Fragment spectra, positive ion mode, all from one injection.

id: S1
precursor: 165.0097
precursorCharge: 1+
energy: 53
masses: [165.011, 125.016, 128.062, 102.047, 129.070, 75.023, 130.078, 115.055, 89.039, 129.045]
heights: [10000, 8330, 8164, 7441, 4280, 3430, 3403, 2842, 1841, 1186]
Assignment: Ion formula probably C9H6ClO+. The call may need more than this one scan. The spectrum may be mixed. Retention time: 2.3 min.
Ranked candidates: 4-chlorocinnamic acid, O=C(O)C=Cc1ccc(Cl)cc1 as [M+H-H2O]+: 0.10; 3-(2-chlorophenyl)prop-2-enoic acid, O=C(O)C=Cc1ccccc1Cl as [M+H-H2O]+: 0.06; 2-chloro-5-ethynylbenzaldehyde, C#Cc1ccc(Cl)c(C=O)c1 as [M+H]+: 0.03; something else: 0.81
Peak assignments: m/z 89.039 C7H5+ (C2HClO lost); m/z 102.047 C8H6+•; m/z 165.011 precursor

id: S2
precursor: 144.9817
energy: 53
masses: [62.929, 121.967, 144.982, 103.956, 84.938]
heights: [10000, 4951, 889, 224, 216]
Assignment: Likely inorganic or metal-containing ion. Retention time: 2.0 min.

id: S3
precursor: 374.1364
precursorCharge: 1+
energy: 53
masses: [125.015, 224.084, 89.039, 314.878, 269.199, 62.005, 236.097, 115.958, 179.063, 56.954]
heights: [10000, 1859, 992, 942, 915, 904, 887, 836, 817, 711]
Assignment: Formula candidates: C18H29ClNOS2+ 0.28; C16H25NO7P+ 0.15. Retention time: 2.1 min.

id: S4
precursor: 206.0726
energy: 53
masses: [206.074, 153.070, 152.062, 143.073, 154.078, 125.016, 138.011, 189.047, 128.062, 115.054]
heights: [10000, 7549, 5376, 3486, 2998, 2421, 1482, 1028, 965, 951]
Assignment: The ion is C12H13ClN+. This ion alone may not settle the call. Retention time: 2.2 min.

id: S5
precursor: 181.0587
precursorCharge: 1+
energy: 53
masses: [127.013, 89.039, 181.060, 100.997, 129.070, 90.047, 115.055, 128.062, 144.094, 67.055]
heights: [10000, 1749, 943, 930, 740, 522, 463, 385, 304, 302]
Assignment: The ion is C11H12Cl+. The selected precursor is its M+2 isotope peak. Retention time: 2.2 min.

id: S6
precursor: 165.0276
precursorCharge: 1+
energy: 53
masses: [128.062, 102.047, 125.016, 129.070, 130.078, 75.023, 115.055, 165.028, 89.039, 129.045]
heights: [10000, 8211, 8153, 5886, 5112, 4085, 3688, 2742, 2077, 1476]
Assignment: Ion C10H8Cl+, likely [M+H]+ of C10H7Cl; structure open. The selected precursor is its M+2 isotope peak. The spectrum may be mixed. Retention time: 2.2 min.

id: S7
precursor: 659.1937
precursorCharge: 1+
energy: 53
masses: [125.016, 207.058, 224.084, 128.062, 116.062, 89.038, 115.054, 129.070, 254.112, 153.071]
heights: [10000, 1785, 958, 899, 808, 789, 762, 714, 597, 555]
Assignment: No confident match or formula. Retention time: 2.3 min.

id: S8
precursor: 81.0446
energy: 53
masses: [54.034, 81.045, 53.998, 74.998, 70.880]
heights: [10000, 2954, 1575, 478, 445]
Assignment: Ion C4H5N2+, likely [M+H]+ of C4H4N2; structure open. Retention time: 2.3 min.
Ranked candidates for C4H4N2 [M+H]+: Pyrimidine, c1cncnc1: 0.29; Pyridazine, c1ccnnc1: 0.07; Pyrazine, c1cnccn1: 0.07; something else: 0.57
Peak assignments: m/z 54.034 C3H4N+ (HCN lost); m/z 81.045 precursor

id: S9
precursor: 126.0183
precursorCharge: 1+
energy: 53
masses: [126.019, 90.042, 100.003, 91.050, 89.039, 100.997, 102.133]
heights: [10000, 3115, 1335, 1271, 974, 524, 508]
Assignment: The ion is C7H6Cl+. The selected precursor is its M+1 isotope peak. Retention time: 2.2 min.

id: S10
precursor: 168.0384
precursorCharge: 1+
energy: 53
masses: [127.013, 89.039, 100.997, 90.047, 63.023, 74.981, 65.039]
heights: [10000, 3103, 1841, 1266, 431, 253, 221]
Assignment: The ion is C9H9ClN+. The selected precursor is its M+2 isotope peak. Retention time: 2.2 min.

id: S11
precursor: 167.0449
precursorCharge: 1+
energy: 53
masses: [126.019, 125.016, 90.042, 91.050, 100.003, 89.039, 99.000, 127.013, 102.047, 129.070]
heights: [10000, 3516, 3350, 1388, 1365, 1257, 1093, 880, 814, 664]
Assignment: The ion is C9H9ClN+. The selected precursor is its M+1 isotope peak. Retention time: 2.2 min.

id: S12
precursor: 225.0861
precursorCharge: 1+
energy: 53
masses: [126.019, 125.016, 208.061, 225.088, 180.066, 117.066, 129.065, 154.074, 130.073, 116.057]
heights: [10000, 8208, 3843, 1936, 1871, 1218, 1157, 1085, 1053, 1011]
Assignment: The ion is C12H15ClNO+. The selected precursor is its M+1 isotope peak. Retention time: 2.1 min.

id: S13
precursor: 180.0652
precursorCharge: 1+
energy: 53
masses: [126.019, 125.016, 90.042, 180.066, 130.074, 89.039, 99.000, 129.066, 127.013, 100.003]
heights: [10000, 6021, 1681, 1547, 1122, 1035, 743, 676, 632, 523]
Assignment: The ion is C11H12Cl+. The selected precursor is its M+1 isotope peak. Retention time: 2.0 min.

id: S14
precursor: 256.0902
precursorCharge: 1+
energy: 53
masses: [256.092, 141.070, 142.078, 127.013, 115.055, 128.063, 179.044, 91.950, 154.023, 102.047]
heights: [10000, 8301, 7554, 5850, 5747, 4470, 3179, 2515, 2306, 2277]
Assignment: Ion formula probably C13H17ClNO2+. The selected precursor is its M+2 isotope peak. Retention time: 2.1 min.

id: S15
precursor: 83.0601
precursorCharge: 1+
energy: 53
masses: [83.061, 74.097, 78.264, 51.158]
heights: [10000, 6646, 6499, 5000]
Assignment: Ion formula probably C4H7N2+. A better scan would help confirm this. Much of the strong signal is not assigned to this ion. Retention time: 2.3 min.

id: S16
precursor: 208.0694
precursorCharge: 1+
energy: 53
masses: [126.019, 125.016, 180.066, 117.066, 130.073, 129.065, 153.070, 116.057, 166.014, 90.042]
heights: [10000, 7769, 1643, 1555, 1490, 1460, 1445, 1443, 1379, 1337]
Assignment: Not annotated. The spectrum may be mixed. Retention time: 2.3 min.

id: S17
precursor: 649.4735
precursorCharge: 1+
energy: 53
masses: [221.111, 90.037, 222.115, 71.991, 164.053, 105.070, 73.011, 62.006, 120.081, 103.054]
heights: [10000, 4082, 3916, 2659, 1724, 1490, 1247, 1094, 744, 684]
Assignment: Not annotated. Retention time: 2.0 min.

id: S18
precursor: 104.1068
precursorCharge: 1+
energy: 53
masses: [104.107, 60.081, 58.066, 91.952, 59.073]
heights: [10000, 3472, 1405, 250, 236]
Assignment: [M]+ of C5H14NO; a weak lead is Choline, C[N+](C)(C)CCO or something close to it. Likely class: Organonitrogen compounds. Retention time: 2.3 min.
Ranked candidates for C5H14NO [M]+: Choline, C[N+](C)(C)CCO: 0.47; something else: 0.53
Peak assignments: m/z 58.066 C3H8N+ (C2H6O lost); m/z 60.081 C3H10N+ (C2H4O lost); m/z 104.107 precursor

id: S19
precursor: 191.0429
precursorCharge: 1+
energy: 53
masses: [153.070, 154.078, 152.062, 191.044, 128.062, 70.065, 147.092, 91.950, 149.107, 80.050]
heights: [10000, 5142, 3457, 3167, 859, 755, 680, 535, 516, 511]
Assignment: Ion formula probably C12H10Cl+. The selected precursor is its M+2 isotope peak. Retention time: 2.1 min.

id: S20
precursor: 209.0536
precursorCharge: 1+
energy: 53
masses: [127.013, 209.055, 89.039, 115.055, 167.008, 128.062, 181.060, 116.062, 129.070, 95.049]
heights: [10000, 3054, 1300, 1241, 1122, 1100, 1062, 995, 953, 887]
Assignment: The ion is C12H12ClO+. The selected precursor is its M+2 isotope peak. Retention time: 2.1 min.

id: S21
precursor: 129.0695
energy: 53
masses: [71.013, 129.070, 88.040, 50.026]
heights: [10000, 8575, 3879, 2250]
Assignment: Ion formula probably C10H9+. A better scan would help confirm this. Retention time: 2.3 min.

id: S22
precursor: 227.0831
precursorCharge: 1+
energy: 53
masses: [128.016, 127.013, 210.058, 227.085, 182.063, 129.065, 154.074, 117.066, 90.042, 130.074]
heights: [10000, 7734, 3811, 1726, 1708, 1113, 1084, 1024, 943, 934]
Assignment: Reads as iron adduct ion (FeC9H19N2O+). A better scan would help confirm this. Retention time: 2.1 min.

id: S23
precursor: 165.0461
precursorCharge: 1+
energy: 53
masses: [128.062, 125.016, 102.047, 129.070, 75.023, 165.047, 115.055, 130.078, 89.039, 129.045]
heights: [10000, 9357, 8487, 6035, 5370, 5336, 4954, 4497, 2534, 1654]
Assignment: Precursor loses HCl to 129.070. The spectrum may be mixed. Retention time: 2.3 min.

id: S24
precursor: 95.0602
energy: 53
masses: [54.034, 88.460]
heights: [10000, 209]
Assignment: The ion is C5H7N2+. A better scan would help confirm this. Retention time: 2.3 min.
Peak assignments: m/z 54.034 C3H4N+ (C2H3N lost)

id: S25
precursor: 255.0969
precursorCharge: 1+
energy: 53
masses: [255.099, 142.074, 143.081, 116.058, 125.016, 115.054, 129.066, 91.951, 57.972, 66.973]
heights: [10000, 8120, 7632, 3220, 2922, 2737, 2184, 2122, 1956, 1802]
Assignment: Ion formula probably C13H17ClNO2+. The selected precursor is its M+1 isotope peak. Retention time: 2.2 min.

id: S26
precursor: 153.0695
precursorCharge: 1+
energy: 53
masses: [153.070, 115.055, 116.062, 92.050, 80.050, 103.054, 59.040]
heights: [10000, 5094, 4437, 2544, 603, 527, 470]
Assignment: Ion formula probably C12H9+. Retention time: 2.2 min.

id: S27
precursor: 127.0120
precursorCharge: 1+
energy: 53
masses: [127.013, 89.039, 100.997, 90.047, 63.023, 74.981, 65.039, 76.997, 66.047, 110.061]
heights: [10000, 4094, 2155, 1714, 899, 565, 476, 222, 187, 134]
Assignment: The ion is C7H6Cl+. The selected precursor is its M+2 isotope peak. Retention time: 2.2 min.

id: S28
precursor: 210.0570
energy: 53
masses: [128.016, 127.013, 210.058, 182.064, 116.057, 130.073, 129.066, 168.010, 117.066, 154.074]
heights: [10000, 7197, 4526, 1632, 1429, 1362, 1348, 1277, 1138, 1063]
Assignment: Reads as iron adduct ion (FeC9H16NO+). Retention time: 2.2 min.

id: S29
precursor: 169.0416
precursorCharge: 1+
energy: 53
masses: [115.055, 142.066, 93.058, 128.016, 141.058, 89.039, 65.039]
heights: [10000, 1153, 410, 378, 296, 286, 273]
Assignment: Ion formula probably C9H10ClO+. This ion alone may not settle the call. Retention time: 2.1 min.
Peak assignments: m/z 115.055 C9H7+ (H3ClO lost)

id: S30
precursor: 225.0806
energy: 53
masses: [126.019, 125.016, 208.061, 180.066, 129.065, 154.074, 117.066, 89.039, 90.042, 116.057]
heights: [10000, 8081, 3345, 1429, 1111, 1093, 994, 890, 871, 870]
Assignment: Unknown. The spectrum may be mixed. Retention time: 2.3 min.

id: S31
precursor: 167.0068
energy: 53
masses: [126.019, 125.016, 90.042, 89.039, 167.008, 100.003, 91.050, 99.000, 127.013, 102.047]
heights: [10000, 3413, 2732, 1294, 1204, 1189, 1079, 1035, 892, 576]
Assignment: Unassigned. The spectrum may be mixed. Retention time: 2.2 min.

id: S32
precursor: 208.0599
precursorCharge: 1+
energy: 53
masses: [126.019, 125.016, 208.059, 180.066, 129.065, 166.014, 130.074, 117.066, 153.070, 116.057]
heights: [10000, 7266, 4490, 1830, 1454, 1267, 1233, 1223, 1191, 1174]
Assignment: The ion is C12H12ClO+. The selected precursor is its M+1 isotope peak. Retention time: 2.2 min.

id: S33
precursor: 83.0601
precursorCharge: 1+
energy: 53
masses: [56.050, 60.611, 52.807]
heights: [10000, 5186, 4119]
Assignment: Ion C4H7N2+, likely [M+H]+ of C4H6N2; structure open. A better scan would help confirm this. Retention time: 2.3 min.
Ranked candidates for C4H6N2 [M+H]+: Fomepizole, Cc1cn[nH]c1: 0.37; 1-Methylimidazole, Cn1ccnc1: 0.11; 4-methylimidazole, Cc1cnc[nH]1: 0.05; something else: 0.47
Peak assignments: m/z 56.050 C3H6N+ (HCN lost)

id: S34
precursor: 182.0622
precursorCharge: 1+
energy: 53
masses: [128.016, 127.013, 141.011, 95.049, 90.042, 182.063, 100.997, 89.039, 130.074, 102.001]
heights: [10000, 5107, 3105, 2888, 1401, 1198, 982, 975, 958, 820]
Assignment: No annotation. Retention time: 2.2 min.

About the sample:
Organism or sample type: Rattus norvegicus
Acquired on: Thermo Q Exactive Orbitrap
Study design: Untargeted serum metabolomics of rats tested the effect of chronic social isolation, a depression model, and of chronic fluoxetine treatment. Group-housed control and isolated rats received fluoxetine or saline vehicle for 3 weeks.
Dose: 15 mg/kg/day
Treatment: fluoxetine
Material: serum
Health: control (group housed)
Time: 3 weeks treatment
Study: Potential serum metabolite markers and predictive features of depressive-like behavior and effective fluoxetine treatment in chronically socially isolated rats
